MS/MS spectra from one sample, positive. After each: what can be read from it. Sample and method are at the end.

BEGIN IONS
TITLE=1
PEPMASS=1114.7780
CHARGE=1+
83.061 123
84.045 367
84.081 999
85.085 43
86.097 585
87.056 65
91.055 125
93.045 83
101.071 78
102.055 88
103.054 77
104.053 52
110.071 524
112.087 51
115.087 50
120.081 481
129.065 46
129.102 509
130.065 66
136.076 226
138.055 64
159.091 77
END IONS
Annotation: Low-mass fragments fit 159.091 C10H11N2+, 138.055 C7H8NO2+, 130.065 C9H8N+, 120.081 C8H10N+, 115.087 C5H11N2O+, 112.087 C5H10N3+, 110.071 C5H8N3+, 103.054 C8H7+, 102.055 C4H8NO2+, 101.071 C4H9N2O+, 93.045 C5H5N2+, 91.055 C7H7+, 87.056 C3H7N2O+, 86.097 C5H12N+, 84.081 C5H10N+, 84.045 C4H6NO+, 83.061 C4H7N2+. It comes off at 358 s.

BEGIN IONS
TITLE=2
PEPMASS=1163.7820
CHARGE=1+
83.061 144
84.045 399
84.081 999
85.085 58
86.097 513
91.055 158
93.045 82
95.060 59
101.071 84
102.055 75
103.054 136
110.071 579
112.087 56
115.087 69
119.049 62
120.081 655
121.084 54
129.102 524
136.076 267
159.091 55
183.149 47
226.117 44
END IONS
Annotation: Low-mass fragments fit 159.091 C10H11N2+, 129.102 C6H13N2O+, 120.081 C8H10N+, 115.087 C5H11N2O+, 112.087 C5H10N3+, 110.071 C5H8N3+, 103.054 C8H7+, 102.055 C4H8NO2+, 101.071 C4H9N2O+, 95.060 C5H7N2+, 93.045 C5H5N2+, 91.055 C7H7+, 86.097 C5H12N+, 84.081 C5H10N+, 84.045 C4H6NO+, 83.061 C4H7N2+. It comes off at 361 s.

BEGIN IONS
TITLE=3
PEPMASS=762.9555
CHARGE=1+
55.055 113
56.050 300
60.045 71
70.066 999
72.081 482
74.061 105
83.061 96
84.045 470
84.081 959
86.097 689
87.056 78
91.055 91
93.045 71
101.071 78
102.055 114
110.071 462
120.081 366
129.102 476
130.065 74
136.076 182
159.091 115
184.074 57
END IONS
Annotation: Low-mass fragments fit 136.076 C8H10NO+, 130.065 C9H8N+, 129.102 C6H13N2O+, 120.081 C8H10N+, 110.071 C5H8N3+, 102.055 C4H8NO2+, 101.071 C4H9N2O+, 93.045 C5H5N2+, 91.055 C7H7+, 87.056 C3H7N2O+, 86.097 C5H12N+, 84.081 C5H10N+, 84.045 C4H6NO+, 83.061 C4H7N2+, 74.061 C3H8NO+, 72.081 C4H10N+, 70.066 C4H8N+, 60.045 C2H6NO+, 56.050 C3H6N+, 55.055 C4H7+. It comes off at 361 s.

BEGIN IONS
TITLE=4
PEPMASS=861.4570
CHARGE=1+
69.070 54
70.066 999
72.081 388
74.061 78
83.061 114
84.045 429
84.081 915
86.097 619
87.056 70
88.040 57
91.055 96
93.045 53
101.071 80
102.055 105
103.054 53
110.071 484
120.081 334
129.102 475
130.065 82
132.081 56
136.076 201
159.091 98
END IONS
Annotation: Low-mass fragments fit 159.091 C10H11N2+, 136.076 C8H10NO+, 132.081 C9H10N+, 130.065 C9H8N+, 120.081 C8H10N+, 110.071 C5H8N3+, 103.054 C8H7+, 102.055 C4H8NO2+, 101.071 C4H9N2O+, 93.045 C5H5N2+, 91.055 C7H7+, 88.040 C3H6NO2+, 87.056 C3H7N2O+, 86.097 C5H12N+, 84.081 C5H10N+, 84.045 C4H6NO+, 83.061 C4H7N2+, 74.061 C3H8NO+, 72.081 C4H10N+, 70.066 C4H8N+, 69.070 C5H9+. It comes off at 362 s.

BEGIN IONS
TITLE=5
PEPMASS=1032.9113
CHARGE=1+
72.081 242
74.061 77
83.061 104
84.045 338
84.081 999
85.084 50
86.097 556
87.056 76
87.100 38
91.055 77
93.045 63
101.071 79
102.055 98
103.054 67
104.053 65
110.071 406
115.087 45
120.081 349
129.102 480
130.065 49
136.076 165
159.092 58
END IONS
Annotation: Low-mass fragments fit 159.092 C10H11N2+, 120.081 C8H10N+, 110.071 C5H8N3+, 103.054 C8H7+, 102.055 C4H8NO2+, 101.071 C4H9N2O+, 93.045 C5H5N2+, 91.055 C7H7+, 87.056 C3H7N2O+, 86.097 C5H12N+, 84.081 C5H10N+, 84.045 C4H6NO+, 83.061 C4H7N2+, 74.061 C3H8NO+, 72.081 C4H10N+. It comes off at 362 s.

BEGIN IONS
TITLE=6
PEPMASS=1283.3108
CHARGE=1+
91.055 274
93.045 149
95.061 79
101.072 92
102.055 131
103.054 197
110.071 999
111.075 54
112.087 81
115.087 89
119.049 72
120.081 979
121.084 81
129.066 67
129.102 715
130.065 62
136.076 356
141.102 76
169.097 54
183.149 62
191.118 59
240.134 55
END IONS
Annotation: Low-mass fragments fit 136.076 C8H10NO+, 130.065 C9H8N+, 129.066 C5H9N2O2+, 120.081 C8H10N+, 115.087 C5H11N2O+, 112.087 C5H10N3+, 110.071 C5H8N3+, 103.054 C8H7+, 102.055 C4H8NO2+, 101.072 C4H9N2O+, 95.061 C5H7N2+, 93.045 C5H5N2+, 91.055 C7H7+. It comes off at 363 s.

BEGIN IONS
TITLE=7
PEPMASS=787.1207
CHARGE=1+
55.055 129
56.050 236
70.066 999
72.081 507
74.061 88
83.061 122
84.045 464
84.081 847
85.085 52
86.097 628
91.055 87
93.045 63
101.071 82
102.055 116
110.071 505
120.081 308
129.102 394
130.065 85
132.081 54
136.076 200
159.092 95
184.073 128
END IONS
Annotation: Low-mass fragments fit 159.092 C10H11N2+, 132.081 C9H10N+, 130.065 C9H8N+, 129.102 C6H13N2O+, 120.081 C8H10N+, 110.071 C5H8N3+, 102.055 C4H8NO2+, 101.071 C4H9N2O+, 93.045 C5H5N2+, 91.055 C7H7+, 86.097 C5H12N+, 84.081 C5H10N+, 84.045 C4H6NO+, 83.061 C4H7N2+, 74.061 C3H8NO+, 72.081 C4H10N+, 70.066 C4H8N+, 56.050 C3H6N+, 55.055 C4H7+. It comes off at 363 s.

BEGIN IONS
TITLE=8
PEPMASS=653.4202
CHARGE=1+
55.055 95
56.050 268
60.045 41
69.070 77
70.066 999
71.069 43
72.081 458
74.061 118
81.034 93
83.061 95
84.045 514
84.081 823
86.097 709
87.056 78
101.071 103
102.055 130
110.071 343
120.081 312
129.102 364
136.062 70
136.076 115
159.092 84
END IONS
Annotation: Low-mass fragments fit 159.092 C10H11N2+, 136.062 C5H6N5+, 120.081 C8H10N+, 110.071 C5H8N3+, 102.055 C4H8NO2+, 101.071 C4H9N2O+, 87.056 C3H7N2O+, 86.097 C5H12N+, 84.081 C5H10N+, 84.045 C4H6NO+, 83.061 C4H7N2+, 81.034 C5H5O+, 74.061 C3H8NO+, 72.081 C4H10N+, 70.066 C4H8N+, 69.070 C5H9+, 56.050 C3H6N+. It comes off at 364 s.

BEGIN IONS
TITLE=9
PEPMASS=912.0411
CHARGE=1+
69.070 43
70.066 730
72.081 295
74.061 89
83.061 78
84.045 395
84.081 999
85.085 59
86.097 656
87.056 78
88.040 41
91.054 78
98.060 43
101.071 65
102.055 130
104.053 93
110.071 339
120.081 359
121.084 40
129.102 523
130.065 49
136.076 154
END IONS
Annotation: Low-mass fragments fit 136.076 C8H10NO+, 120.081 C8H10N+, 110.071 C5H8N3+, 102.055 C4H8NO2+, 101.071 C4H9N2O+, 91.054 C7H7+, 87.056 C3H7N2O+, 86.097 C5H12N+, 84.081 C5H10N+, 84.045 C4H6NO+, 83.061 C4H7N2+, 74.061 C3H8NO+, 72.081 C4H10N+, 70.066 C4H8N+. It comes off at 365 s.

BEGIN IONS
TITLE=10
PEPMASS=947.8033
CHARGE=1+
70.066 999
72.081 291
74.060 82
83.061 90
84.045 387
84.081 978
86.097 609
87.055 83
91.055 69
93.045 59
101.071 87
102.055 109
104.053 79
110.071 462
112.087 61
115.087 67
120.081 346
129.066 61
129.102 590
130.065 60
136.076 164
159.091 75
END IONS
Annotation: Low-mass fragments fit 159.091 C10H11N2+, 130.065 C9H8N+, 129.066 C5H9N2O2+, 120.081 C8H10N+, 115.087 C5H11N2O+, 112.087 C5H10N3+, 110.071 C5H8N3+, 102.055 C4H8NO2+, 101.071 C4H9N2O+, 93.045 C5H5N2+, 91.055 C7H7+, 87.055 C3H7N2O+, 86.097 C5H12N+, 84.081 C5H10N+, 84.045 C4H6NO+, 83.061 C4H7N2+, 74.060 C3H8NO+, 72.081 C4H10N+, 70.066 C4H8N+. It comes off at 365 s.

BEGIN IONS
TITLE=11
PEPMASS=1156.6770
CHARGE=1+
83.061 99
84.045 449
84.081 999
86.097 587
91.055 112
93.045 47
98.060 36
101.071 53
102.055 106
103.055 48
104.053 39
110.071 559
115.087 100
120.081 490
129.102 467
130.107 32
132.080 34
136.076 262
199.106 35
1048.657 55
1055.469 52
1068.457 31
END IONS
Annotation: Low-mass fragments fit 120.081 C8H10N+, 115.087 C5H11N2O+, 110.071 C5H8N3+, 102.055 C4H8NO2+, 101.071 C4H9N2O+, 91.055 C7H7+, 86.097 C5H12N+, 84.081 C5H10N+, 84.045 C4H6NO+, 83.061 C4H7N2+. It comes off at 367 s.

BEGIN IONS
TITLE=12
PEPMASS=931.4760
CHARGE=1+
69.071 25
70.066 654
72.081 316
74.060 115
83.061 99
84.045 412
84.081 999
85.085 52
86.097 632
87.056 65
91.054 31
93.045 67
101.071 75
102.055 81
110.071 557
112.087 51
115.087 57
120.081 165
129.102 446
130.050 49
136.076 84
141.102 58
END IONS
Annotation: Low-mass fragments fit 141.102 C7H13N2O+, 136.076 C8H10NO+, 120.081 C8H10N+, 115.087 C5H11N2O+, 112.087 C5H10N3+, 110.071 C5H8N3+, 102.055 C4H8NO2+, 101.071 C4H9N2O+, 93.045 C5H5N2+, 87.056 C3H7N2O+, 86.097 C5H12N+, 84.081 C5H10N+, 84.045 C4H6NO+, 83.061 C4H7N2+, 74.060 C3H8NO+, 72.081 C4H10N+, 70.066 C4H8N+. It comes off at 368 s.

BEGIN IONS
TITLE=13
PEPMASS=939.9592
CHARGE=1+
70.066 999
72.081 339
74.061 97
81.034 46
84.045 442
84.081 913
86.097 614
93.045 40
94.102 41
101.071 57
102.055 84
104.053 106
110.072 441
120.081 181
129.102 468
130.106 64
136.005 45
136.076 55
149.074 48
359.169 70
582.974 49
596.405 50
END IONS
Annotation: Low-mass fragments fit 120.081 C8H10N+, 110.072 C5H8N3+, 102.055 C4H8NO2+, 101.071 C4H9N2O+, 86.097 C5H12N+, 84.081 C5H10N+, 84.045 C4H6NO+, 74.061 C3H8NO+, 72.081 C4H10N+, 70.066 C4H8N+. It comes off at 372 s.

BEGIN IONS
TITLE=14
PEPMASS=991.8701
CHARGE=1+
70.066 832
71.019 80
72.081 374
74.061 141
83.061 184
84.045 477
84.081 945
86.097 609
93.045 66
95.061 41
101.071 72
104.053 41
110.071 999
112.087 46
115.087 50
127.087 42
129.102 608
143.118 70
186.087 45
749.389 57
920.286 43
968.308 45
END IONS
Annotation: Low-mass fragments fit 129.102 C6H13N2O+, 110.071 C5H8N3+, 101.071 C4H9N2O+, 93.045 C5H5N2+, 86.097 C5H12N+, 84.081 C5H10N+, 84.045 C4H6NO+, 83.061 C4H7N2+, 74.061 C3H8NO+, 72.081 C4H10N+, 70.066 C4H8N+. It comes off at 377 s.

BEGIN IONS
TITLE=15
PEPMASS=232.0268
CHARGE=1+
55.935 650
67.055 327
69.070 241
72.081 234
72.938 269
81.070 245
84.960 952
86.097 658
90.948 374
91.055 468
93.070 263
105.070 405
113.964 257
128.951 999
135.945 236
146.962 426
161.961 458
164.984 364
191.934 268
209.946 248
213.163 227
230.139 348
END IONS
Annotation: Low-mass fragments fit 93.070 C7H9+, 91.055 C7H7+, 81.070 C6H9+, 69.070 C5H9+, 67.055 C5H7+. It comes off at 417 s.

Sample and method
Organism or sample type: Mus musculus
Acquired on: Q Exactive Plus
Study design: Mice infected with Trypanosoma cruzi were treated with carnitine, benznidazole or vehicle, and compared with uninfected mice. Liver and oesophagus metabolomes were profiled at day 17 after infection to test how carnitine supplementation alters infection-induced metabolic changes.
Time: 17 days after infection
Health: acute Chagas disease
Material: oesophagus
Method: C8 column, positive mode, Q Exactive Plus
Treatment: infected, benznidazole
Strain: C3H/HeJ
Data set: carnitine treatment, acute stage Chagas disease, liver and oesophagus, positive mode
